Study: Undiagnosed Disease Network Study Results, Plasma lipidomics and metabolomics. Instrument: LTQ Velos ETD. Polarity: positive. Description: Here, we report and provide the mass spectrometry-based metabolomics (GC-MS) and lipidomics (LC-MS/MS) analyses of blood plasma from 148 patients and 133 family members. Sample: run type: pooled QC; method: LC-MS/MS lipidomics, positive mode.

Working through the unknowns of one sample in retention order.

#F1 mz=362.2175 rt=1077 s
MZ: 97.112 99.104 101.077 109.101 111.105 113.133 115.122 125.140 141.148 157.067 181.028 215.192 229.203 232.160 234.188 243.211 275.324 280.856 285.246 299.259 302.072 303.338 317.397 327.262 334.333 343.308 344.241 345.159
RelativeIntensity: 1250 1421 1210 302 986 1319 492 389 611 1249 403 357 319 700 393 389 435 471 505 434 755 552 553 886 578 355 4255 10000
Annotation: Composition C17H32NO7+; not identified further. A better scan would help confirm this.

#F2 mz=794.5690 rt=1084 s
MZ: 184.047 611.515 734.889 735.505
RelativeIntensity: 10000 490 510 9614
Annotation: Best ion formula, uncertain: C45H81NO8P+. A better scan would help confirm this.

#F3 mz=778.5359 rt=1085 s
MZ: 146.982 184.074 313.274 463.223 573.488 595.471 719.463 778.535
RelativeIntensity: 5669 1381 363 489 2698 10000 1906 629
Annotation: Best ion formula, uncertain: C42H78NNaO8P+. Class: Glycerophospholipids.
Peaks: 778.535 precursor; 719.463 C39H69NaO8P+ (C3H9N lost); 463.223 C23H37NaO6P+; 146.982 C2H5NaO4P+

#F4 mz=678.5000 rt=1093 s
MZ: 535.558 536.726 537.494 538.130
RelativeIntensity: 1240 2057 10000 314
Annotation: Best ion formula, uncertain: C44H69ClNO2+. A better scan would help confirm this.

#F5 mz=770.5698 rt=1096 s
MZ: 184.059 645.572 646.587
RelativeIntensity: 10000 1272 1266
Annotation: Best ion formula, uncertain: C43H81NO8P+. A better scan would help confirm this.

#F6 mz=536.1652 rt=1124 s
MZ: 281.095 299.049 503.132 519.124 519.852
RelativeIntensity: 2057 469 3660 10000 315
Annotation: Likely siloxane background ion. A better scan would help confirm this.

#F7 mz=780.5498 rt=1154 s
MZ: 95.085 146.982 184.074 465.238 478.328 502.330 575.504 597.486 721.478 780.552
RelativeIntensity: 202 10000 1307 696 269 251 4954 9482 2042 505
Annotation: Likely formula C42H80NO8P ([M+Na]+, ion C42H80NNaO8P+). Class: Glycerophospholipids.
Peaks: 780.552 precursor; 721.478 C39H71NaO8P+ (C3H9N lost); 465.238 C23H39NaO6P+; 146.982 C2H5NaO4P+

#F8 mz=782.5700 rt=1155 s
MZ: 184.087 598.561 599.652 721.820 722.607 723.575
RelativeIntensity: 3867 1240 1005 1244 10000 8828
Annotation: Best ion formula, uncertain: C44H81NO8P+. A better scan would help confirm this.

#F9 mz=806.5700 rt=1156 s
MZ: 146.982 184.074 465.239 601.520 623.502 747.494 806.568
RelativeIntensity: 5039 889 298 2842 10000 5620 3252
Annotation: Likely the lipid PC 36:3 (C44H82NO8P, [M+Na]+).
Peaks: 806.568 precursor; 747.494 C41H73NaO8P+ (C3H9N lost); 146.982 C2H5NaO4P+

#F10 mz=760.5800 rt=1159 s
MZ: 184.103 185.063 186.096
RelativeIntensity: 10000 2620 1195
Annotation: Best ion formula, uncertain: C42H83NO8P+. This ion alone may not settle the call.

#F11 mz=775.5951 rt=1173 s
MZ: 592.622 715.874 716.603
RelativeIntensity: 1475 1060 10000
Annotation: Best ion formula, uncertain: C42H84N2O8P+.

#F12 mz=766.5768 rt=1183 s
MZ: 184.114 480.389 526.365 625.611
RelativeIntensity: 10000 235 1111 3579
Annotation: Best ion formula, uncertain: C44H81NO7P+. A better scan would help confirm this. Some main peaks are unassigned, so the spectrum may be mixed.

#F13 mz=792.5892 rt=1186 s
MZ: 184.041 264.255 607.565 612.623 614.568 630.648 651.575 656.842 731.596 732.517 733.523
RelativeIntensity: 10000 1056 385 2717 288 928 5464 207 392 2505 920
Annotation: Best ion formula, uncertain: C46H83NO7P+. Some main peaks are unassigned, so the spectrum may be mixed.

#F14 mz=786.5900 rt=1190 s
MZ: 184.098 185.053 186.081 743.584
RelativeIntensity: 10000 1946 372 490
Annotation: Best ion formula, uncertain: C44H83NO8P+. What was isolated is the M+2 isotope of that ion.

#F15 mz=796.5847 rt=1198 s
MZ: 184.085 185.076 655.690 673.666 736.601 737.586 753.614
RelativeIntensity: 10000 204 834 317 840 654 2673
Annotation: Best ion formula, uncertain: C45H83NO8P+. A better scan would help confirm this.

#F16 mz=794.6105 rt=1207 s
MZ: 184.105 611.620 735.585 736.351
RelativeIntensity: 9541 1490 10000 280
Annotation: Best ion formula, uncertain: C46H85NO7P+. A better scan would help confirm this. Some main peaks are unassigned, so the spectrum may be mixed.

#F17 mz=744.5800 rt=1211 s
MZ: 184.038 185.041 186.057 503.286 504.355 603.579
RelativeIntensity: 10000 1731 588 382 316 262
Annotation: Best ion formula, uncertain: C42H81NO7P+. What was isolated is the M+2 isotope of that ion.

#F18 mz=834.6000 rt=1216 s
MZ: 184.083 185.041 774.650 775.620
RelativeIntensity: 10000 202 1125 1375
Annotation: Best ion formula, uncertain: C48H85NO8P+. A better scan would help confirm this.

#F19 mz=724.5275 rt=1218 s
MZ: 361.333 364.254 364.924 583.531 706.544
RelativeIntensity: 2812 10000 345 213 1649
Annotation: Best ion formula, uncertain: C41H75NO7P+. Class: Glycerophospholipids.
Peaks: 361.333 C21H45O4+
